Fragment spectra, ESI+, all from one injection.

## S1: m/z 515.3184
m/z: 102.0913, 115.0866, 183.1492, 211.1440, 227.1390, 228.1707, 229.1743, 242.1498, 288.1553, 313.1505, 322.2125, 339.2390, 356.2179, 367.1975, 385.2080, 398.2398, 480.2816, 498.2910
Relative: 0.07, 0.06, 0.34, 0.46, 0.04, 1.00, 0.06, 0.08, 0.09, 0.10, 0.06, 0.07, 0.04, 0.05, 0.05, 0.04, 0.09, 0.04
ion: C5H12NO+, C5H11N2O+, C10H19N2O+, C11H19N2O2+, -, C11H22N3O2+, -, C11H20N3O3+, C12H22N3O5+, C13H21N4O5+, C17H28N3O3+, -, C17H30N3O5+, C17H27N4O5+, C17H29N4O6+, C18H32N5O5+, C23H38N5O6+, -
-> Ion C23H43N6O7+, likely [M+H]+ of C23H42N6O7; structure open. Likely class: Polypeptides. Eluted at 2.7 min.

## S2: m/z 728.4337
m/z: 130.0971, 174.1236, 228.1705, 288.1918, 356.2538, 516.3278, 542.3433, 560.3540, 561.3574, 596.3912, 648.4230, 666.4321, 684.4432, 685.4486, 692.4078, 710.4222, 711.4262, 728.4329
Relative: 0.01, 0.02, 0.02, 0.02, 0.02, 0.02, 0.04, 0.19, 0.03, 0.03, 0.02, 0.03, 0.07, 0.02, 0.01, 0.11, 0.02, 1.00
ion: -, -, -, -, -, C28H47NNaO6+, -, C30H51NNaO7+, -, C34H55NNaO6+, C38H59NNaO6+, C38H61NNaO7+, C38H63NNaO8+, -, -, C39H61NNaO9+, -, precursor
-> Tentative composition C39H63NNaO10+. Eluted at 2.7 min.

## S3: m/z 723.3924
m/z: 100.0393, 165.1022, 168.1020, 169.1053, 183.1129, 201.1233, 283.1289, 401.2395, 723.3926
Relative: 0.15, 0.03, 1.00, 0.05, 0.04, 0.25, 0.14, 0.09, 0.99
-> By mass alone: 100.0393 C4H6NO2+. Ranked ion formulas (unconfirmed): C33H59N2O15+, score 0.09. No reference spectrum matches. Eluted at 2.7 min.

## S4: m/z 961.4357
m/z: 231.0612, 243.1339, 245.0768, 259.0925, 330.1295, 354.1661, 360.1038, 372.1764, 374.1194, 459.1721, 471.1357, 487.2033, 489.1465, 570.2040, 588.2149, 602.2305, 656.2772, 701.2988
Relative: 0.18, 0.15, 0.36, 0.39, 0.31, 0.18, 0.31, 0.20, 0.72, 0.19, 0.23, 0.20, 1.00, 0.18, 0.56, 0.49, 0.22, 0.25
ion: C8H11N2O6+, C11H19N2O4+, C9H13N2O6+, C10H15N2O6+, C13H20N3O7+, -, -, C16H26N3O7+, -, -, -, -, -, -, -, -, -, -
-> Tentative composition C40H65N8O19+. Eluted at 2.7 min.

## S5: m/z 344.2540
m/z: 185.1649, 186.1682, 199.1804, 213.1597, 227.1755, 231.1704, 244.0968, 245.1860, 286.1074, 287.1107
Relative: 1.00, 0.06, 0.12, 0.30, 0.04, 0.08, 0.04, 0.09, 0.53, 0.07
ion: C10H21N2O+, -, C11H23N2O+, C11H21N2O2+, -, C11H23N2O3+, -, C12H25N2O3+, -, -
-> Ion C17H34N3O4+, likely [M+H]+ of C17H33N3O4; structure open. Eluted at 2.8 min.
Candidates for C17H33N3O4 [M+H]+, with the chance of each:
Val-Ile-Ile, CCC(C)C(NC(=O)C(NC(=O)C(N)C(C)C)C(C)CC)C(=O)O, p=0.31
Val-Leu-Ile, CCC(C)C(NC(=O)C(CC(C)C)NC(=O)C(N)C(C)C)C(=O)O, p=0.09
Val-Ile-Leu, CCC(C)C(NC(=O)C(N)C(C)C)C(=O)NC(CC(C)C)C(=O)O, p=0.08
Ile-Val-Ile, CCC(C)C(N)C(=O)NC(C(=O)NC(C(=O)O)C(C)CC)C(C)C, p=0.06
Leu-Val-Leu, CC(C)CC(N)C(=O)NC(C(=O)NC(CC(C)C)C(=O)O)C(C)C, p=0.06
something else, p=0.40

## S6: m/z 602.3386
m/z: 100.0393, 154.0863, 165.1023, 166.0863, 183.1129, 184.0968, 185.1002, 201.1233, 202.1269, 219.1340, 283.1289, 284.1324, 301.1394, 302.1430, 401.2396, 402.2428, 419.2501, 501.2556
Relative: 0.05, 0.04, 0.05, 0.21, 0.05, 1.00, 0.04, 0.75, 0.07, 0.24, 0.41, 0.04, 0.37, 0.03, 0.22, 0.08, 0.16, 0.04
ion: C4H6NO2+, -, C9H13N2O+, C9H12NO2+, C9H15N2O2+, C9H14NO3+, -, C9H17N2O3+, -, C9H19N2O4+, C13H19N2O5+, -, C13H21N2O6+, -, -, -, C18H35N4O7+, -
-> [M+H]+ of C27H47N5O10; a weak lead is O=C1CCC(=O)N(O)CCCCCNC(=O)CCC(=O)N(O)CCCCCOC(=O)CCC(=O)N(O)CCCCCN1 or something close to it. Eluted at 2.8 min.
Candidates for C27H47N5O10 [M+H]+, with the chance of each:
O=C1CCC(=O)N(O)CCCCCNC(=O)CCC(=O)N(O)CCCCCOC(=O)CCC(=O)N(O)CCCCCN1, p=0.28
something else, p=0.72

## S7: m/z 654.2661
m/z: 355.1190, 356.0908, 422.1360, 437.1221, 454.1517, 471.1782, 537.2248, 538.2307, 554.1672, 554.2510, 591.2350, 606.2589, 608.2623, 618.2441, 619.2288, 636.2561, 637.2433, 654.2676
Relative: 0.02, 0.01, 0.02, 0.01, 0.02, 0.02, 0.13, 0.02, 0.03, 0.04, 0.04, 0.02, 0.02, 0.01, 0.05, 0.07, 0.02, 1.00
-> Mass differences fit H2O to 636.2561, H2O + NH3 to 619.2288, 2 H2O to 618.2441, CH2O2 to 608.2623. Ranked ion formulas (unconfirmed): C36H41NNaO9+, score 0.22. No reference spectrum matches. Eluted at 2.8 min.

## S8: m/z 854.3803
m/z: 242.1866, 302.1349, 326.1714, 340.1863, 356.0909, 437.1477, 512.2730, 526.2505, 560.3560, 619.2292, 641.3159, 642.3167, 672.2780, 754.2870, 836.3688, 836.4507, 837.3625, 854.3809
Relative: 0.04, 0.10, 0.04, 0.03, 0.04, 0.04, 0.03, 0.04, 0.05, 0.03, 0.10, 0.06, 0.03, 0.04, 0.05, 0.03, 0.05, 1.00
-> Mass differences fit H2O to 836.3688. No confident formula. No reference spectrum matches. Eluted at 2.8 min.

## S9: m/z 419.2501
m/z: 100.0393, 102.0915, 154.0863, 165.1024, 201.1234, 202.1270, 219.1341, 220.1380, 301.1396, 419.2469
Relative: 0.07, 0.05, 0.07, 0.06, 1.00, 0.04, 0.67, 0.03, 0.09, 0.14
ion: C4H6NO2+, C5H12NO+, C8H12NO2+, C9H13N2O+, C9H17N2O3+, -, C9H19N2O4+, -, C13H21N2O6+, precursor
-> [M+H]+ of C18H34N4O7; a weak lead is bisucaberin B, NCCCCCN(O)C(=O)CCC(=O)NCCCCCN(O)C(=O)CCC(=O)O or something close to it. Likely class: Fatty Acyls. Eluted at 2.8 min.
Candidates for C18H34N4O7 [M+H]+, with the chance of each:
bisucaberin B, NCCCCCN(O)C(=O)CCC(=O)NCCCCCN(O)C(=O)CCC(=O)O, p=0.31
something else, p=0.69

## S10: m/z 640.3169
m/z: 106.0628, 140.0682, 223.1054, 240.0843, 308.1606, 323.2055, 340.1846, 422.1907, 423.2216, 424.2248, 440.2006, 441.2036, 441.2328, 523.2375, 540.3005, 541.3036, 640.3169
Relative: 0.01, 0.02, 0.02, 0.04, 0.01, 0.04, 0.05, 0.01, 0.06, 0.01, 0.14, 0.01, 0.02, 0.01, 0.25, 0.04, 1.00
ion: C5H9NNa+, C5H11NNaO2+, C9H16N2NaO3+, C9H15NNaO5+, -, -, C14H27N3NaO5+, -, -, -, -, -, -, -, C23H43N5NaO8+, -, precursor
-> Ion C27H47N5NaO11+, likely [M+Na]+ of C27H47N5O11; structure open. Likely class: Fatty Acyls. Eluted at 2.8 min.

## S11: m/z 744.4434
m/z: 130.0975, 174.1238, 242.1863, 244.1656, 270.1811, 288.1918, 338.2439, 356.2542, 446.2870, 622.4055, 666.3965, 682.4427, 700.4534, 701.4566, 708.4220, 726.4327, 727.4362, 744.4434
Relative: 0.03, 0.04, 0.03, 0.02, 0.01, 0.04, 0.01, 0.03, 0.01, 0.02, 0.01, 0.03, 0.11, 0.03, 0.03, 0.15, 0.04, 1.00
ion: C5H12N3O+, C7H16N3O2+, C12H24N3O2+, C11H22N3O3+, C13H24N3O3+, C13H26N3O4+, C18H32N3O3+, C18H34N3O4+, C21H40N3O7+, C33H56N3O8+, C34H56N3O10+, C39H60N3O7+, C39H62N3O8+, -, C40H58N3O8+, C40H60N3O9+, -, precursor
-> Tentative composition C40H62N3O10+. Eluted at 2.8 min.

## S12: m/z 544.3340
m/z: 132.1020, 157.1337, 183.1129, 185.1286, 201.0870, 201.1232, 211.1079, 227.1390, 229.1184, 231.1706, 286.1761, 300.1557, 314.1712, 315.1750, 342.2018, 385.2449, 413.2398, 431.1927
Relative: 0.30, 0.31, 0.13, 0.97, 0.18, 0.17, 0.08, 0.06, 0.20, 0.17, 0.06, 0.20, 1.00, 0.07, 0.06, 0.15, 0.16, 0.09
ion: C6H14NO2+, C8H17N2O+, C9H15N2O2+, C9H17N2O2+, C8H13N2O4+, C9H17N2O3+, C10H15N2O3+, C11H19N2O3+, C10H17N2O4+, C11H23N2O3+, C13H24N3O4+, C13H22N3O5+, C14H24N3O5+, -, C16H28N3O5+, C18H33N4O5+, C19H33N4O6+, -
-> Tentative composition C25H46N5O8+. Eluted at 2.8 min.

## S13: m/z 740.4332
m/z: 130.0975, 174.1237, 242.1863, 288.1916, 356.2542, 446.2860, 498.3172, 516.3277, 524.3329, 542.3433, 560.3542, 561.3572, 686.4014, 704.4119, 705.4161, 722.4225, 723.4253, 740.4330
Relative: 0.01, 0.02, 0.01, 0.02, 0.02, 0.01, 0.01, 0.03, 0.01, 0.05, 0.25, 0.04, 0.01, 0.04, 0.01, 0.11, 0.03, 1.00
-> Mass differences fit H2O to 722.4225, 2 H2O to 704.4119. Ranked ion formulas (unconfirmed): C39H56F2N7O5+, score 0.87; C38H58N7O8+, score 0.12. Top candidate: [M+H]+ of C39H55F2N7O5. If C39H56F2N7O5+: fragment formulas: 722.4225 C39H54F2N7O4+, 704.4119 C39H52F2N7O3+, 288.1916 C13H26N3O4+, 242.1863 C12H24N3O2+, 174.1237 C7H16N3O2+, 130.0975 C5H12N3O+. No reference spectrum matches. Eluted at 2.8 min.

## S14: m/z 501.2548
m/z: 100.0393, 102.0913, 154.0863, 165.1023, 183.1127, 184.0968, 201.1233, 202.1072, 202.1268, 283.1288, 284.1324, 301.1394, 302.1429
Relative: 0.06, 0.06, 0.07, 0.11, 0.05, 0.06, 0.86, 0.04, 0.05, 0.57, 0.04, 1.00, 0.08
ion: C4H6NO2+, C5H12NO+, C8H12NO2+, C9H13N2O+, C9H15N2O2+, C9H14NO3+, C9H17N2O3+, -, -, C13H19N2O5+, -, C13H21N2O6+, -
-> Ion C22H37N4O9+, likely [M+H]+ of C22H36N4O9; structure open. Eluted at 2.9 min.
Candidates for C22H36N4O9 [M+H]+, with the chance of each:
O=C1CCC(=O)OC(=O)CCC(=O)N(O)CCCCCNC(=O)CCC(=O)N(O)CCCCCN1 (in silico), p=0.16
something else, p=0.84

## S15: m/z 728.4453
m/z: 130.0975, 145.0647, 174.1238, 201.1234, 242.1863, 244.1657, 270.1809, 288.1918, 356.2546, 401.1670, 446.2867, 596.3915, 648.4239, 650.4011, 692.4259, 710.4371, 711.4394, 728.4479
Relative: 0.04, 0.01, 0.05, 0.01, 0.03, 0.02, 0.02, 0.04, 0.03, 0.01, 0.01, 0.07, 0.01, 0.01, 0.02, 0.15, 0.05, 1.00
ion: C5H12N3O+, C10H9O+, C7H16N3O2+, C9H17N2O3+, C12H24N3O2+, C11H22N3O3+, C13H24N3O3+, C13H26N3O4+, C18H34N3O4+, -, C21H40N3O7+, C31H54N3O8+, -, C34H56N3O9+, C40H58N3O7+, C40H60N3O8+, -, precursor
-> Tentative composition C40H62N3O9+. This scan alone may not settle the call. Eluted at 2.9 min.
Candidates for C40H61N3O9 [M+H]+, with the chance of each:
CC(O)CNC1=C2C3C(C=CC(C4=CNC(N)C=C4)CC34CC(O)C(O)CC4C1=O)CC1(CCO)C(C(C)(O)C(O)C3OCC(C)C3C)CCC21O, p=0.22
something else, p=0.78

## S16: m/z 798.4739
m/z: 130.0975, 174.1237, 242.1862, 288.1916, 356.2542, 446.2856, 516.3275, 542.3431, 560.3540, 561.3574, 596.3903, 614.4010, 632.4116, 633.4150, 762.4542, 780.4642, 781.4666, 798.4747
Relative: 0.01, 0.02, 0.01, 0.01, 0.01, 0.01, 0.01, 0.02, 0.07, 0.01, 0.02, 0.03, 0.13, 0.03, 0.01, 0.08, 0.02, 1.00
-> Mass differences fit H2O to 780.4642. By mass alone: 174.1237 C7H16N3O2+, 130.0975 C5H12N3O+. No confident formula. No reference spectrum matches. Eluted at 2.9 min.

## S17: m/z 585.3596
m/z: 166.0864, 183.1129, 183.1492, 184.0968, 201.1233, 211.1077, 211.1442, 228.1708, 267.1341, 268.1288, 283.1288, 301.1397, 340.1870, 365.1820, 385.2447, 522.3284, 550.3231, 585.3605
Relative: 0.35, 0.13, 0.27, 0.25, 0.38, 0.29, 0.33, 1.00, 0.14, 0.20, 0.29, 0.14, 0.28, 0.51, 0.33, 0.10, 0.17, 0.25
ion: C9H12NO2+, C9H15N2O2+, C10H19N2O+, C9H14NO3+, C9H17N2O3+, C10H15N2O3+, C11H19N2O2+, C11H22N3O2+, C13H19N2O4+, C12H18N3O4+, C13H19N2O5+, -, C16H26N3O5+, C17H25N4O5+, C18H33N4O5+, C26H44N5O6+, C27H44N5O7+, precursor
-> [M+H]+ of C27H48N6O8; best candidate, uncertain: dehydroxynocardamine, O=C1CCC(O)=NCCCCCN=C(O)CCC(O)=NCCCCCN(O)C(=O)CCC(O)=NCCCCCN1O. Likely class: Macrolactams. This scan alone may not settle the call. Eluted at 3.0 min.
Candidates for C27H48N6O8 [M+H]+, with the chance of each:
dehydroxynocardamine, O=C1CCC(O)=NCCCCCN=C(O)CCC(O)=NCCCCCN(O)C(=O)CCC(O)=NCCCCCN1O, p=0.53
O=C1CCC(=O)NCCCCCN(O)C(=O)CCC(=O)NCCCCCNC(=O)CCC(=O)N(O)CCCCCN1 (in silico), p=0.04
something else, p=0.43

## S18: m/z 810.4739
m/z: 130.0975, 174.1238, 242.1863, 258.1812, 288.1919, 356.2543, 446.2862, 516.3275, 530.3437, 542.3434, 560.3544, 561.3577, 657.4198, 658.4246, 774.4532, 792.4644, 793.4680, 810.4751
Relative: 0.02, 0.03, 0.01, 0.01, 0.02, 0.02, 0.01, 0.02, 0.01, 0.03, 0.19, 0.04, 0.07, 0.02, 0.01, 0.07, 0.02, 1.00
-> Mass differences fit H2O to 792.4644. By mass alone: 174.1238 C7H16N3O2+, 130.0975 C5H12N3O+. No confident formula. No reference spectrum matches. Eluted at 3.0 min.

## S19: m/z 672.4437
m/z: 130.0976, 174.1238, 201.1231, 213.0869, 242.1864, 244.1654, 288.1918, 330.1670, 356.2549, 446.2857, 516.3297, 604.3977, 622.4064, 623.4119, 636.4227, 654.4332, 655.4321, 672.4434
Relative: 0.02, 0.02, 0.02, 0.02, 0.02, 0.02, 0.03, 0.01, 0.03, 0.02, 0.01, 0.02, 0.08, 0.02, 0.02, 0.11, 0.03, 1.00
ion: C5H12N3O+, C7H16N3O2+, C9H17N2O3+, C9H13N2O4+, C12H24N3O2+, C11H22N3O3+, C13H26N3O4+, -, -, C22H36N7O3+, C26H42N7O4+, C34H50N7O3+, C34H52N7O4+, -, C35H54N7O4+, C35H56N7O5+, -, precursor
-> Tentative composition C35H58N7O6+. This scan alone may not settle the call. Eluted at 3.0 min.

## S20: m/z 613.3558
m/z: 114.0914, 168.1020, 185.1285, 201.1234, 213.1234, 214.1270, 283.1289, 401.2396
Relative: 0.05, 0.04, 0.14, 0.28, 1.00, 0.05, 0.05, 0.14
ion: C6H12NO+, -, C9H17N2O2+, C9H17N2O3+, C10H17N2O3+, -, C13H19N2O5+, C18H33N4O6+
-> Ion C28H49N6O9+, likely [M+H]+ of C28H48N6O9; structure open. Eluted at 3.0 min.

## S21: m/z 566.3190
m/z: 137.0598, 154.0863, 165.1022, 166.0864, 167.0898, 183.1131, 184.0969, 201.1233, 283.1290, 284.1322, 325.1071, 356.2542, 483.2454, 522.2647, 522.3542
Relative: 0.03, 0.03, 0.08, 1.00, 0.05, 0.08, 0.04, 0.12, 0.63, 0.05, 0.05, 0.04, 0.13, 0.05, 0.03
ion: -, -, C9H13N2O+, C9H12NO2+, -, C9H15N2O2+, -, C9H17N2O3+, C13H19N2O5+, -, -, C18H34N3O4+, C22H35N4O8+, -, -
-> Tentative composition C27H44N5O8+. This ion alone may not settle the call. Eluted at 3.1 min.

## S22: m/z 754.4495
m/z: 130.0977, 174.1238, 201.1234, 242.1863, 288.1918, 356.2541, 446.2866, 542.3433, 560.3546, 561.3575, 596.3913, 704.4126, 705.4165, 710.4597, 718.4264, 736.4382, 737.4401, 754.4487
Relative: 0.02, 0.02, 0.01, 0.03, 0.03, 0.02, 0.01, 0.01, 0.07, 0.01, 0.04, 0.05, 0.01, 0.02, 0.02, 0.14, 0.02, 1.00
ion: -, -, -, -, -, -, C24H41NNaO5+, -, C30H51NNaO7+, -, C34H55NNaO6+, -, -, C40H65NNaO8+, -, C41H63NNaO9+, -, precursor
-> Tentative composition C41H65NNaO10+. Eluted at 3.1 min.

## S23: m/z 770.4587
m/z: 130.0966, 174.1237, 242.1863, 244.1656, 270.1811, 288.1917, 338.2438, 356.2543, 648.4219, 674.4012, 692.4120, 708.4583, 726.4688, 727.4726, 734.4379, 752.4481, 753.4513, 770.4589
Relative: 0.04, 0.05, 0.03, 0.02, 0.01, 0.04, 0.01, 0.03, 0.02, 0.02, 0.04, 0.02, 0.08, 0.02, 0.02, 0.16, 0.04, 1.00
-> Mass differences fit H2O to 752.4481, 2 H2O to 734.4379, CO2 to 726.4688, C6H6 to 692.4120. By mass alone: 174.1237 C7H16N3O2+. No confident formula. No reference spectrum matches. Eluted at 3.2 min.

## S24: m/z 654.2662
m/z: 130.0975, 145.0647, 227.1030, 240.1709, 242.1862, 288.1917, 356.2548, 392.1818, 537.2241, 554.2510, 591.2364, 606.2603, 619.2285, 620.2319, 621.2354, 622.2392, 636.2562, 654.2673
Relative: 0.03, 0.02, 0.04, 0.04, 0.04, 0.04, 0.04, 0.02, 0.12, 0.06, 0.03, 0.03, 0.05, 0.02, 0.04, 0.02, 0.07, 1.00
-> Mass differences fit H2O to 636.2562, CH4O to 622.2392, H2O + NH3 to 619.2285. Ranked ion formulas (unconfirmed): C32H38F2N7O4S+, score 0.70; C34H36N7O7+, score 0.17; C34H44N3O6S2+, score 0.12. Top candidate: [M+H]+ of C32H37F2N7O4S. If C32H38F2N7O4S+: fragments: 636.2562 C32H36F2N7O3S+, 622.2392 C31H34F2N7O3S+, 619.2285 C32H33F2N6O3S+, 591.2364 C31H33F2N6O2S+, 288.1917 C13H26N3O4+, 242.1862 C12H24N3O2+, 145.0647 C10H9O+, 130.0975 C5H12N3O+. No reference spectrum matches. Eluted at 3.2 min.

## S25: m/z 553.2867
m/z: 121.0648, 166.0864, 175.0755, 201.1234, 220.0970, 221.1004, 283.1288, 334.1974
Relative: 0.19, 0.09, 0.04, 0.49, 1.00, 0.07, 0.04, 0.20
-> By mass alone: 166.0864 C9H12NO2+, 121.0648 C8H9O+. Ranked ion formulas (unconfirmed): C26H41N4O9+, score 0.32. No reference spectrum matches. Eluted at 3.2 min.

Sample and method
Organism or sample type: Streptomyces sp.
MS platform: Q Exactive
Study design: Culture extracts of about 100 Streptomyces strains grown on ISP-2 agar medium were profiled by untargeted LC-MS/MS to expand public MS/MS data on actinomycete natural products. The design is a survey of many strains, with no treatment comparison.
Material: culture extract
Extract: methanol
Method: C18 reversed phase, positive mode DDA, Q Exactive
Time: 14 days
Medium: ISP-2 agar
Dataset: 100 actinobacteria strains in ISP-2 media
